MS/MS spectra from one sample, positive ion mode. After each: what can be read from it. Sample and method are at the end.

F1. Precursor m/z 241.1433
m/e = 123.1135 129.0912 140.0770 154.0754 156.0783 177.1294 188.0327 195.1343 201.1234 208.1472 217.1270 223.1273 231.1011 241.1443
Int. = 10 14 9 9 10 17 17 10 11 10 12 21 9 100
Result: Composition C13H21O4+; not identified further. A better scan would help confirm this. Retention time: 184 s.

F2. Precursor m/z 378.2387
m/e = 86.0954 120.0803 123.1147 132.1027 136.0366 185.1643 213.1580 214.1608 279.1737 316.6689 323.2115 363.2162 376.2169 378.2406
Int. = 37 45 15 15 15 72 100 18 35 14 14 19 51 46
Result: Ion formula probably C20H32N3O4+. Retention time: 184 s.

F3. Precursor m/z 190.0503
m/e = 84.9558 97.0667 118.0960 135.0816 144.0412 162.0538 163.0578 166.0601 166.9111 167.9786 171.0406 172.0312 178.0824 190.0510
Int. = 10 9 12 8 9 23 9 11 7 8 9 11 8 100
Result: Composition C10H8NO3+; not identified further. A better scan would help confirm this. Retention time: 184 s.

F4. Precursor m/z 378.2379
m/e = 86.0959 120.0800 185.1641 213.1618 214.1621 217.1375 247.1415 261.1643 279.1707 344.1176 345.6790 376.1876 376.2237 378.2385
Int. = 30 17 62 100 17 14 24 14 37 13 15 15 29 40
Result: Ion formula probably C20H32N3O4+. Retention time: 186 s.

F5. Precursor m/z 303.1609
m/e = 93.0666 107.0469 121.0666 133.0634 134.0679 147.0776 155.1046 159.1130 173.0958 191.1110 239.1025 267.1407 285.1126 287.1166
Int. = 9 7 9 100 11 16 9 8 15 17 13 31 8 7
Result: Neutral losses: 2 H2O to 267.1407. Retention time: 187 s.

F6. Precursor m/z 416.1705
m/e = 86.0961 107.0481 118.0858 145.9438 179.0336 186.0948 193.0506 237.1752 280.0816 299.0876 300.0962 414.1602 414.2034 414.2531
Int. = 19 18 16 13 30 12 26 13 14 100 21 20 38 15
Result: Ion formula probably C22H26NO7+. A better scan would help confirm this. Much of the strong signal is not assigned to this ion. Retention time: 187 s.

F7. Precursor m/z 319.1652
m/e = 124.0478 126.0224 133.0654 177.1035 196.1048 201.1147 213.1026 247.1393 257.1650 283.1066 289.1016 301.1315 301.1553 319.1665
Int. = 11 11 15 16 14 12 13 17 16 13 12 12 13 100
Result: Ion formula probably C17H23N2O4+. A better scan would help confirm this. Retention time: 187 s.

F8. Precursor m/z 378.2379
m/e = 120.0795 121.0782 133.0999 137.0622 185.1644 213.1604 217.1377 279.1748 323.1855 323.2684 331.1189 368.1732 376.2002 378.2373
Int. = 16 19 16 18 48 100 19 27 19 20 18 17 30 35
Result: Ion formula probably C20H32N3O4+. Retention time: 188 s.

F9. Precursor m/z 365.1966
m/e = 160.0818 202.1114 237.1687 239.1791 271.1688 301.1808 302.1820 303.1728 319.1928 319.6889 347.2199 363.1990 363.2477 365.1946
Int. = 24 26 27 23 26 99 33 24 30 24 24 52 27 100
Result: Composition C20H29O6+; not identified further. A better scan would help confirm this. Much of the strong signal is not assigned to this ion. Retention time: 188 s.

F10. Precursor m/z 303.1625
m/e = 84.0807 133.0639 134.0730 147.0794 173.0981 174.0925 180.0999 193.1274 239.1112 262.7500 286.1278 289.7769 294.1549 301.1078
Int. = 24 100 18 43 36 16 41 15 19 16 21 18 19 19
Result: Small ions: 84.0807 C5H10N+. Possible markers: 84.0807 (lysine or pipecolate immonium). Retention time: 188 s.

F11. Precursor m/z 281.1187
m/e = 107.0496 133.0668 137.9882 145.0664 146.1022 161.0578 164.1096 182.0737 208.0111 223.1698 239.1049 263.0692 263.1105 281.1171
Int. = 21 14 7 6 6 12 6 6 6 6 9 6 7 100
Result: Small ions: 107.0496 C7H7O+. Retention time: 189 s.

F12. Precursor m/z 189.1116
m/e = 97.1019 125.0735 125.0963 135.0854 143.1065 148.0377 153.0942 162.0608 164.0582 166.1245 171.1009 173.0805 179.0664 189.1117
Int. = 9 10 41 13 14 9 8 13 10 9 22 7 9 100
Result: Likely formula C9H16O4 ([M+H]+, ion C9H17O4+). Retention time: 190 s.
Candidates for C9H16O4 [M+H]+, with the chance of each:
Azelaic acid, O=C(O)CCCCCCCC(=O)O (0.34)
not listed (0.66)
Peaks:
97.1019: C7H13+
125.0963: C8H13O+
143.1065: C8H15O2+
171.1009: C9H15O3+
173.0805: C8H13O4+
189.1117: C9H17O4+ precursor

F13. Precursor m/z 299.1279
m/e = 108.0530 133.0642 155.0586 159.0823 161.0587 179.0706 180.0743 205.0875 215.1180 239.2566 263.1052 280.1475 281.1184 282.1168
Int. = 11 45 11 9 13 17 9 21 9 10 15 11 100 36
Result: Likely formula C18H18O4 ([M+H]+, ion C18H19O4+). Retention time: 191 s.

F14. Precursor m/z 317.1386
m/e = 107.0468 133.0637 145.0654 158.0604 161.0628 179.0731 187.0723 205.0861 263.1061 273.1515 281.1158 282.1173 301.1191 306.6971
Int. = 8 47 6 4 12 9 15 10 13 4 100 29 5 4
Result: Ion formula probably C18H21O5+. Another ion of the same compound would help confirm this. Retention time: 192 s.

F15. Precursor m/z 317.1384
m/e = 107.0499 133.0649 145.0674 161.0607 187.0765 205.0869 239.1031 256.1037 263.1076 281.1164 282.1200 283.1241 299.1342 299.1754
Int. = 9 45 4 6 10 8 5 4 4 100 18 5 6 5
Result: Ion formula probably C18H21O5+. A better scan would help confirm this. Retention time: 193 s.
Peaks:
107.0499: C7H7O+
133.0649: C9H9O+
281.1164: C18H17O3+

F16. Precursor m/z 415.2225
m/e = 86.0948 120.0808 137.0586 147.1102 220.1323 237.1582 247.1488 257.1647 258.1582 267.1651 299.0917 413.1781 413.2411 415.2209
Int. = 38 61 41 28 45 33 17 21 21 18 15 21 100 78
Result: Composition C23H31N2O5+; not identified further. A better scan would help confirm this. Retention time: 197 s.

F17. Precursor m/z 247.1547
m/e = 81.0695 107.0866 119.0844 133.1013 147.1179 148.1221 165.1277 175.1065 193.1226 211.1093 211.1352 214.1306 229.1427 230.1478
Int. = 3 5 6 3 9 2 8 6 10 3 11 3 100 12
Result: Ion formula probably C12H23O5+. A better scan would help confirm this. Retention time: 199 s.
Peaks:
165.1277: C11H17O+
193.1226: C12H17O2+
229.1427: C12H21O4+

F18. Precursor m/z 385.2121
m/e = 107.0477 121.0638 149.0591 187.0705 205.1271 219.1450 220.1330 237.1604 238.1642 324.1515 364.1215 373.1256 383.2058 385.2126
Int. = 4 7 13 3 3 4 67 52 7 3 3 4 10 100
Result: Ion formula probably C22H29N2O4+. A better scan would help confirm this. Retention time: 200 s.
Peaks:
121.0638: C8H9O+
149.0591: C9H9O2+
187.0705: C7H11N2O4+
220.1330: C13H18NO2+
237.1604: C13H21N2O2+
385.2126: C22H29N2O4+ precursor

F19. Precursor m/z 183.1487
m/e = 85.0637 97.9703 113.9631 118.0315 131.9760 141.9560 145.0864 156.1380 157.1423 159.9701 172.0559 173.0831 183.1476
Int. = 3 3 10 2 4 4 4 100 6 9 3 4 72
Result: Neutral losses: HCN to 156.1380. Small ions: 156.1380 C9H18NO+. Tentative formulas, best first: C10H19N2O+, score 0.17. Retention time: 201 s.

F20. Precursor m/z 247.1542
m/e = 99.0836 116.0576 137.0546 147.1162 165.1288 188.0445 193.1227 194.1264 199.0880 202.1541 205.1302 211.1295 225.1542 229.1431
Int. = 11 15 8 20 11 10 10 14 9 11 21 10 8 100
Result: Likely formula C12H22O5 ([M+H]+, ion C12H23O5+). Retention time: 201 s.
Peaks:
147.1162: C11H15+
193.1227: C12H17O2+
229.1431: C12H21O4+

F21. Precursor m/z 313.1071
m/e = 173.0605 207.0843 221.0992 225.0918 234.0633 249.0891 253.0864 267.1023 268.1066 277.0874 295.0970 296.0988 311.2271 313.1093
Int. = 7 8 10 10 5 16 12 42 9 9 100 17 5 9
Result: Composition C18H17O5+; not identified further. A better scan would help confirm this. Retention time: 202 s.
Peaks:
173.0605: C11H9O2+
225.0918: C15H13O2+
253.0864: C16H13O3+
267.1023: C17H15O3+
295.0970: C18H15O4+
313.1093: C18H17O5+ precursor

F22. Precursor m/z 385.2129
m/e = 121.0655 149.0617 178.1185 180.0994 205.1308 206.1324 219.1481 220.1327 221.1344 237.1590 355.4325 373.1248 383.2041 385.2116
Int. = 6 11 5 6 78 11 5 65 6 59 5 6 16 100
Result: Ion formula probably C22H29N2O4+. Retention time: 202 s.
Peaks:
121.0655: C8H9O+
220.1327: C13H18NO2+
237.1590: C13H21N2O2+
385.2116: C22H29N2O4+ precursor

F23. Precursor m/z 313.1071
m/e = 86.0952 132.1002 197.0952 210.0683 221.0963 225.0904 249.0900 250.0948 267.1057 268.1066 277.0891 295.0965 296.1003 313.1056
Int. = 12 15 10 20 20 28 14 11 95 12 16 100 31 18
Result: Neutral losses: H2O to 295.0965, CH2O2 + H2O to 249.0900. Retention time: 203 s.

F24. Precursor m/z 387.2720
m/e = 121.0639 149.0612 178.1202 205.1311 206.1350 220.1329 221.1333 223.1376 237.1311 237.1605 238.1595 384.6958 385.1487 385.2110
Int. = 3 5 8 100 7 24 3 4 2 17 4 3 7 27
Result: Composition C20H36N4NaO2+; not identified further. A better scan would help confirm this. Retention time: 203 s.
Peaks:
178.1202: C9H17NNaO+
205.1311: C10H18N2NaO+
220.1329: C13H18NO2+

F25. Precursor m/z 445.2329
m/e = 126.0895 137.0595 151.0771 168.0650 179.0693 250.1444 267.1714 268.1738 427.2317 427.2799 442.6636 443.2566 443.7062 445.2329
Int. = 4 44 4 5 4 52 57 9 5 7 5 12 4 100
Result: Likely formula C24H32N2O6 ([M+H]+, ion C24H33N2O6+). Retention time: 203 s.
Candidates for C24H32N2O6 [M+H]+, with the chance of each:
JBIR-94, COc1cc(CCC(=O)NCCCCNC(=O)CCc2ccc(O)c(OC)c2)ccc1O (0.38)
not listed (0.62)
Peaks:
137.0595: C8H9O2+
168.0650: C8H10NO3+
179.0693: C10H11O3+
250.1444: C14H20NO3+
445.2329: C24H33N2O6+ precursor

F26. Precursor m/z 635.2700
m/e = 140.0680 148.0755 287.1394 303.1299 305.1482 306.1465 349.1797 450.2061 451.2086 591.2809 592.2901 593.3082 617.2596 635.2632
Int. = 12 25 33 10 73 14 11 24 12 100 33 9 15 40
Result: Likely formula C33H38N4O9 ([M+H]+, ion C33H39N4O9+). Retention time: 204 s.
Peaks:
148.0755: C9H10NO+
287.1394: C16H19N2O3+
303.1299: C11H19N4O6+
349.1797: C23H25O3+
450.2061: C30H28NO3+
591.2809: C32H39N4O7+
617.2596: C33H37N4O8+
635.2632: C33H39N4O9+ precursor

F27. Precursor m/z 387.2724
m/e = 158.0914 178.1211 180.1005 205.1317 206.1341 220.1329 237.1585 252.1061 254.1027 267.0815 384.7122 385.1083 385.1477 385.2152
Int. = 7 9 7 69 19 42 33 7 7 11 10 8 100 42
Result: Composition C20H36N4NaO2+; not identified further. A better scan would help confirm this. Retention time: 205 s.

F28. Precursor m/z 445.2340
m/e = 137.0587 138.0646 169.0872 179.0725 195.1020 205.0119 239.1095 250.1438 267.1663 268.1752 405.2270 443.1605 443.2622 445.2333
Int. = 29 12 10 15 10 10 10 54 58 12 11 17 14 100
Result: Ion formula probably C24H33N2O6+. A better scan would help confirm this. Retention time: 205 s.

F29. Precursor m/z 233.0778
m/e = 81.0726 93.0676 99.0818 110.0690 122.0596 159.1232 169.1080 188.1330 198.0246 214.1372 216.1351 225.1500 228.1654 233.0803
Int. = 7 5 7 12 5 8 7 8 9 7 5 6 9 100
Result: Small ions: 169.1080 C7H13N4O+, 122.0596 C7H8NO+. Retention time: 205 s.

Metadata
Source: Mus musculus
MS platform: maXis
Preparation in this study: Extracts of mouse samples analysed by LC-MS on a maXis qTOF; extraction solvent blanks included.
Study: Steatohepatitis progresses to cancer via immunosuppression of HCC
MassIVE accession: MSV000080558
